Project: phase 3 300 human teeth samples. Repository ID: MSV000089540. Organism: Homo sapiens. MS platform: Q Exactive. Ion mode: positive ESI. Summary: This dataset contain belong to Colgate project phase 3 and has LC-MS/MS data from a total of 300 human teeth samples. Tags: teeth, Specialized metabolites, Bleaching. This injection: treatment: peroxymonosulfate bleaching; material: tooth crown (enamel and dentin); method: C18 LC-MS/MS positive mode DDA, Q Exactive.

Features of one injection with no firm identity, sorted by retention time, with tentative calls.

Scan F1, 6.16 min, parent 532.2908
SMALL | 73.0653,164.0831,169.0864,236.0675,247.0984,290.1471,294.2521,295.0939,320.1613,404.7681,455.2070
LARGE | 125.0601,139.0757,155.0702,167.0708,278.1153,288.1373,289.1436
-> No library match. No formula scored well. Small ions: 169.0864 C9H13O3+, 167.0708 C9H11O3+, 155.0702 C8H11O3+, 139.0757 C8H11O2+, 125.0601 C7H9O2+, 73.0653 C4H9O+.

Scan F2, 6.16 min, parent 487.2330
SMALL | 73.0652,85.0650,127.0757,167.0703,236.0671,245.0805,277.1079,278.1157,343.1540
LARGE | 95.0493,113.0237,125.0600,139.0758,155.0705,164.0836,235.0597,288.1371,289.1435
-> Tentative composition C27H35O8+. (p = 0.60).
Peaks: 343.1540 C20H23O5+; 289.1435 C17H21O4+; 288.1371 C17H20O4+•; 278.1157 C15H18O5+•; 277.1079 C15H17O5+; 245.0805 C14H13O4+; 235.0597 C12H11O5+; 167.0703 C9H11O3+; 164.0836 C10H12O2+•; 155.0705 C8H11O3+; 139.0758 C8H11O2+; 127.0757 C7H11O2+; 125.0600 C7H9O2+; 113.0237 C5H5O3+; 95.0493 C6H7O+; 85.0650 C5H9O+; 73.0652 C4H9O+

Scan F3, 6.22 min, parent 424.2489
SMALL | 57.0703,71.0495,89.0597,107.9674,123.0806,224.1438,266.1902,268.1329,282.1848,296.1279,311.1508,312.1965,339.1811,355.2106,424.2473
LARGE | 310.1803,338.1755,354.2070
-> Ion C26H34NO4+, likely [M+H]+ of C26H33NO4; structure open. (p = 0.74).
Peaks: 424.2473 precursor; 354.2070 C22H28NO3+; 338.1755 C21H24NO3+; 312.1965 C20H26NO2+; 310.1803 C20H24NO2+; 296.1279 C18H18NO3+; 268.1329 C17H18NO2+; 266.1902 C19H24N+; 224.1438 C16H18N+; 71.0495 C4H7O+; 57.0703 C4H9+

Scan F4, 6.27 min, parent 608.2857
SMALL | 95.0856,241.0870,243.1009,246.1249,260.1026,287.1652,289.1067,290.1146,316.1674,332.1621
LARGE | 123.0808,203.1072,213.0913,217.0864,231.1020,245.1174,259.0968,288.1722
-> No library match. No formula scored well. Small ions: 95.0856 C7H11+.

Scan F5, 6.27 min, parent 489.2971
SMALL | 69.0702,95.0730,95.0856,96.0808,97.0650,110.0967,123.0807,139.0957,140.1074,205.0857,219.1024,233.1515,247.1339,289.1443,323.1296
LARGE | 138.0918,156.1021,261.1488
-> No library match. Ranked ion formulas (unconfirmed): C27H41N2O6+ 0.26. Small ions: 156.1021 C8H14NO2+, 140.1074 C8H14NO+, 138.0918 C8H12NO+, 110.0967 C7H12N+.

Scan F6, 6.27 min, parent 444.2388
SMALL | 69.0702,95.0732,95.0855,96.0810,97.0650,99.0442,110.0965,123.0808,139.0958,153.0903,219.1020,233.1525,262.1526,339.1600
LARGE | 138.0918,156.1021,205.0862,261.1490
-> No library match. Ranked ion formulas (unconfirmed): C25H34NO6+ 0.81. Under C25H34NO6+: peaks explained: 339.1600 C21H23O4+, 261.1490 C16H21O3+, 219.1020 C13H15O3+, 205.0862 C12H13O3+, 156.1021 C8H14NO2+, 138.0918 C8H12NO+, 110.0965 C7H12N+, 97.0650 C6H9O+, 95.0855 C7H11+, 69.0702 C5H9+.

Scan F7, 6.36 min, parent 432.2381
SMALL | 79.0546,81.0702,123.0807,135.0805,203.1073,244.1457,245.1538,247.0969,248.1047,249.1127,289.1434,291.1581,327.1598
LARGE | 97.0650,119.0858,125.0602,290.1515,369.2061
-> Tentative composition C24H34NO6+. (p = 0.73).
Peaks: 369.2061 C23H29O4+; 327.1598 C20H23O4+; 290.1515 C17H22O4+•; 289.1434 C17H21O4+; 249.1127 C14H17O4+; 248.1047 C14H16O4+•; 247.0969 C14H15O4+; 245.1538 C16H21O2+; 244.1457 C16H20O2+•; 203.1073 C13H15O2+; 135.0805 C9H11O+; 125.0602 C7H9O2+; 119.0858 C9H11+; 97.0650 C6H9O+; 81.0702 C6H9+; 79.0546 C6H7+

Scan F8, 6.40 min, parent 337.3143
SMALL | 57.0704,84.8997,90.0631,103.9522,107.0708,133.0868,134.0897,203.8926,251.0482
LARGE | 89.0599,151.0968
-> Tentatively Triethylene Glycol Monododecyl Ether, CCCCCCCCCCCCOCCOCCOCCO or a related isomer (C18H38O4, [M+NH4]+). The selected precursor is its M+1 isotope peak. (p = 0.54)

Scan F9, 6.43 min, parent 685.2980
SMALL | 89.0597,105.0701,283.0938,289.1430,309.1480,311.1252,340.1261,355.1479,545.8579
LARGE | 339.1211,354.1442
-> Tentative composition C38H46NaO10+. This ion alone may not settle the call. (p = 0.55).
Peaks: 354.1442 C19H23NaO5+•; 339.1211 C18H20NaO5+; 311.1252 C17H20NaO4+; 289.1430 C17H21O4+; 283.0938 C15H16NaO4+; 105.0701 C8H9+

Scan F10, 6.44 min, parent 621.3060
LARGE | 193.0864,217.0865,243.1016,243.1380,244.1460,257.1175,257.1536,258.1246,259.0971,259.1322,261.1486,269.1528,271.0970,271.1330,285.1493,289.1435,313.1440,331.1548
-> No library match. No formula scored well.

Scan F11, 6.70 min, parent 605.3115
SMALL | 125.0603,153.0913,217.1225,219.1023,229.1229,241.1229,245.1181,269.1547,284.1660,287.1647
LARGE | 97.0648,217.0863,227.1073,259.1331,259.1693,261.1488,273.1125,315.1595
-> Tentative composition C36H45O8+. (p = 0.81).
Peaks: 315.1595 C19H23O4+; 287.1647 C18H23O3+; 273.1125 C16H17O4+; 269.1547 C18H21O2+; 261.1488 C16H21O3+; 259.1693 C17H23O2+; 259.1331 C16H19O3+; 245.1181 C15H17O3+; 241.1229 C16H17O2+; 229.1229 C15H17O2+; 227.1073 C15H15O2+; 219.1023 C13H15O3+; 217.1225 C14H17O2+; 217.0863 C13H13O3+; 153.0913 C9H13O2+; 125.0603 C7H9O2+; 97.0648 C6H9O+

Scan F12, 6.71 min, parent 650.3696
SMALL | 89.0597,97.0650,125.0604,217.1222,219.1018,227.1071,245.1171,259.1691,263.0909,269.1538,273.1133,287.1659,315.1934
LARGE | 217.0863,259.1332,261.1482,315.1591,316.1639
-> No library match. No formula scored well. Small ions: 125.0604 C7H9O2+, 97.0650 C6H9O+, 89.0597 C4H9O2+.

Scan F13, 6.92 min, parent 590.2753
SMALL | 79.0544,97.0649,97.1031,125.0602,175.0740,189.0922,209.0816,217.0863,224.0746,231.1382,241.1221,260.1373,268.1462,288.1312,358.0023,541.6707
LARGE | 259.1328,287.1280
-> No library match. No formula scored well. Small ions: 125.0602 C7H9O2+, 97.0649 C6H9O+.

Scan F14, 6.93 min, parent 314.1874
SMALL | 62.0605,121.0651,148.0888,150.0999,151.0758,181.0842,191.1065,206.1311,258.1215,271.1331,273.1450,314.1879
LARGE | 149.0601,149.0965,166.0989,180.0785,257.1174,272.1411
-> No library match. No formula scored well. Precursor loses C3H6 to 272.1411. Small ions: 151.0758 C9H11O2+, 149.0965 C10H13O+, 121.0651 C8H9O+, 62.0605 C2H8NO+.

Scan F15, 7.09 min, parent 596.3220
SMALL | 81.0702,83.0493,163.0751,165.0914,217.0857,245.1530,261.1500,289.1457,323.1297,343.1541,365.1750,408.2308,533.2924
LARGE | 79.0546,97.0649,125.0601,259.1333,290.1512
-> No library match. No formula scored well. Small ions: 165.0914 C10H13O2+, 125.0601 C7H9O2+, 97.0649 C6H9O+, 83.0493 C5H7O+, 81.0702 C6H9+, 79.0546 C6H7+.
